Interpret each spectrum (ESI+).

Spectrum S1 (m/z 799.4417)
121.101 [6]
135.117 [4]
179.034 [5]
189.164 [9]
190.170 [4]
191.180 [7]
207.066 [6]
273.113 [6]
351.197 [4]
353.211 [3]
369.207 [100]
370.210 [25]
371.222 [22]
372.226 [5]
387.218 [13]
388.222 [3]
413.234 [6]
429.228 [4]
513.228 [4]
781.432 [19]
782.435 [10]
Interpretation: Ion C48H63O10+, likely [M+H]+ of C48H62O10; structure open. Retention time: 5.4 min.
Peaks:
121.101 C9H13+
135.117 C10H15+
179.034 C9H7O4+
189.164 C14H21+
191.180 C14H23+
207.066 C11H11O4+
273.113 C16H17O4+
369.207 C23H29O4+
371.222 C23H31O4+
387.218 C23H31O5+
413.234 C25H33O5+
429.228 C25H33O6+
781.432 C48H61O9+

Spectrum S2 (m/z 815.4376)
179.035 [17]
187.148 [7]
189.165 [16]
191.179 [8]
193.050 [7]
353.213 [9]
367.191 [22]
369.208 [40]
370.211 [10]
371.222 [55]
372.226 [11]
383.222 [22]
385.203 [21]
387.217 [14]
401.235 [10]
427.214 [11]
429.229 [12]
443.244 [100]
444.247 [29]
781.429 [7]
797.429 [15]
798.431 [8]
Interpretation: Ion C48H63O11+, likely [M+H]+ of C48H62O11; structure open. Retention time: 5.4 min.
Peaks:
179.035 C9H7O4+
187.148 C14H19+
189.165 C14H21+
191.179 C14H23+
193.050 C10H9O4+
353.213 C23H29O3+
367.191 C23H27O4+
369.208 C23H29O4+
371.222 C23H31O4+
383.222 C24H31O4+
385.203 C23H29O5+
387.217 C23H31O5+
429.229 C25H33O6+
443.244 C26H35O6+
797.429 C48H61O10+

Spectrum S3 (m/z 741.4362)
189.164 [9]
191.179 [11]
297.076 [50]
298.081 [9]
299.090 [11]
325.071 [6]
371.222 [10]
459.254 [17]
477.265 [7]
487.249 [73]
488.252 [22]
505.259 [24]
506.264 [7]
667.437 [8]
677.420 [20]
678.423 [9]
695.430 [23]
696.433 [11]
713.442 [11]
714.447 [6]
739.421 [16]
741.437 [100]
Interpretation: Ion C46H61O8+, likely [M+H]+ of C46H60O8; structure open. Retention time: 5.4 min.
Peaks:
189.164 C14H21+
191.179 C14H23+
297.076 C17H13O5+
299.090 C17H15O5+
325.071 C18H13O6+
371.222 C23H31O4+
459.254 C30H35O4+
477.265 C30H37O5+
487.249 C31H35O5+
505.259 C31H37O6+
667.437 C44H59O5+
677.420 C45H57O5+
695.430 C45H59O6+
713.442 C45H61O7+
741.437 C46H61O8+ precursor

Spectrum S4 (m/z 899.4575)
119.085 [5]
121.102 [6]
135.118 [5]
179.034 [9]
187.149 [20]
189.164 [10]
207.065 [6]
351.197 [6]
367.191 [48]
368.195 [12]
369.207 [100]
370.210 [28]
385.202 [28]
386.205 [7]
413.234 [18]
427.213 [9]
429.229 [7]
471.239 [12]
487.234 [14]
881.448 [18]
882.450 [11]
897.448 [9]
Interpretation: Ion C52H67O13+, likely [M+H]+ of C52H66O13; structure open. Retention time: 5.4 min.
Peaks:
119.085 C9H11+
121.102 C9H13+
135.118 C10H15+
179.034 C9H7O4+
187.149 C14H19+
189.164 C14H21+
207.065 C11H11O4+
351.197 C23H27O3+
367.191 C23H27O4+
369.207 C23H29O4+
385.202 C23H29O5+
413.234 C25H33O5+
427.213 C25H31O6+
429.229 C25H33O6+
471.239 C27H35O7+
487.234 C27H35O8+
881.448 C52H65O12+

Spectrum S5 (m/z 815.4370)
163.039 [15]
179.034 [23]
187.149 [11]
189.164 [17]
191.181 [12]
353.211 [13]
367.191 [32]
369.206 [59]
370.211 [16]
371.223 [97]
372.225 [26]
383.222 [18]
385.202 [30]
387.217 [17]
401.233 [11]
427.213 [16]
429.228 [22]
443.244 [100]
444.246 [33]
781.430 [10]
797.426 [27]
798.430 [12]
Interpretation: Ion C48H63O11+, likely [M+H]+ of C48H62O11; structure open. Retention time: 5.4 min.
Peaks:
163.039 C9H7O3+
179.034 C9H7O4+
187.149 C14H19+
189.164 C14H21+
191.181 C14H23+
353.211 C23H29O3+
367.191 C23H27O4+
369.206 C23H29O4+
371.223 C23H31O4+
383.222 C24H31O4+
385.202 C23H29O5+
387.217 C23H31O5+
401.233 C24H33O5+
427.213 C25H31O6+
429.228 C25H33O6+
443.244 C26H35O6+
797.426 C48H61O10+

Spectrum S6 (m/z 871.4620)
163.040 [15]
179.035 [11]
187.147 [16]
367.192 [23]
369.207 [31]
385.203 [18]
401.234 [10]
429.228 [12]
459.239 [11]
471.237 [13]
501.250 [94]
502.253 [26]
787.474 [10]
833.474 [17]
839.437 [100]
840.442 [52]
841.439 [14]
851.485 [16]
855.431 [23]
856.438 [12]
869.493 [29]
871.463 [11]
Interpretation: Precursor loses CH4O to 839.437. Retention time: 5.4 min.

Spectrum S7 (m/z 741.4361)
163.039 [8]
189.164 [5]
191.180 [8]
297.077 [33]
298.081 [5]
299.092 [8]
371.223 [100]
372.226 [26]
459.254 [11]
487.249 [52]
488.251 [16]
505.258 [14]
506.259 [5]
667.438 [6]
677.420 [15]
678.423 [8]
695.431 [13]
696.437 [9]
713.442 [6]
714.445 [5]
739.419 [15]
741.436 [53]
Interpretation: Tentative composition C46H61O8+. This scan alone may not settle the call. Retention time: 5.4 min.
Peaks:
163.039 C9H7O3+
189.164 C14H21+
191.180 C14H23+
297.077 C17H13O5+
299.092 C17H15O5+
371.223 C23H31O4+
459.254 C30H35O4+
487.249 C31H35O5+
505.258 C31H37O6+
667.438 C44H59O5+
677.420 C45H57O5+
695.431 C45H59O6+
713.442 C45H61O7+
741.436 C46H61O8+ precursor

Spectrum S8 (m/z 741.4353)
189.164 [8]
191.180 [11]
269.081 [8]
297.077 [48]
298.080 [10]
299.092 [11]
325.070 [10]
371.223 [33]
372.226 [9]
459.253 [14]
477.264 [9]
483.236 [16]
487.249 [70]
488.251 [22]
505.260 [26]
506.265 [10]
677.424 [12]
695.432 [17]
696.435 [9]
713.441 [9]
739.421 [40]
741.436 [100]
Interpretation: Ion C46H61O8+, likely [M+H]+ of C46H60O8; structure open. Retention time: 5.4 min.
Peaks:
189.164 C14H21+
191.180 C14H23+
269.081 C16H13O4+
297.077 C17H13O5+
299.092 C17H15O5+
325.070 C18H13O6+
371.223 C23H31O4+
459.253 C30H35O4+
477.264 C30H37O5+
483.236 C28H35O7+
487.249 C31H35O5+
505.260 C31H37O6+
677.424 C45H57O5+
695.432 C45H59O6+
713.441 C45H61O7+
741.436 C46H61O8+ precursor

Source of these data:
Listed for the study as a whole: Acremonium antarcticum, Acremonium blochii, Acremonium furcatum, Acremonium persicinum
MS platform: impact HD
Preparation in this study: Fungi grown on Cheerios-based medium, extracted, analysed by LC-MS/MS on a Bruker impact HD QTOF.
Method: LC-MS/MS, Bruker impact HD
Medium: Cheerios-based medium
Study: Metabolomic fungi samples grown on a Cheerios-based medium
Tags: Metabolomic, fungi, Microbes, Cheerios
MassIVE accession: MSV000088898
